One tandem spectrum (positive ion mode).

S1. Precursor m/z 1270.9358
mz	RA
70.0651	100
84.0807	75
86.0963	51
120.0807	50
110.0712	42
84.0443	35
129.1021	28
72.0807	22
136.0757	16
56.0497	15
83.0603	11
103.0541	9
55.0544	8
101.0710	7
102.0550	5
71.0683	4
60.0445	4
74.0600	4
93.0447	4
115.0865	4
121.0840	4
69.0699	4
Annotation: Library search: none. No confident formula. Fragments with one fitting formula: 136.0757 C8H10NO+, 129.1021 C6H13N2O+, 120.0807 C8H10N+, 110.0712 C5H8N3+, 103.0541 C8H7+, 102.0550 C4H8NO2+, 101.0710 C4H9N2O+, 86.0963 C5H12N+, 84.0807 C5H10N+, 84.0443 C4H6NO+, 83.0603 C4H7N2+, 72.0807 C4H10N+, 70.0651 C4H8N+, 56.0497 C3H6N+, 55.0544 C4H7+. Eluted at 295 s.

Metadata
Source: Mus musculus
Instrument: Q Exactive
Study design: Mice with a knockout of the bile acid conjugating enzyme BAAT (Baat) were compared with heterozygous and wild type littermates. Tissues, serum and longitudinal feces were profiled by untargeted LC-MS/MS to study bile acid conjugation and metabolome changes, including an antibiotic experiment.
Material: blood serum
Extract: 70% methanol
Genotype: Baat knockout
Title: BAAT knockout mouse metabolome
Tags: Mouse, bile acid, BAAT
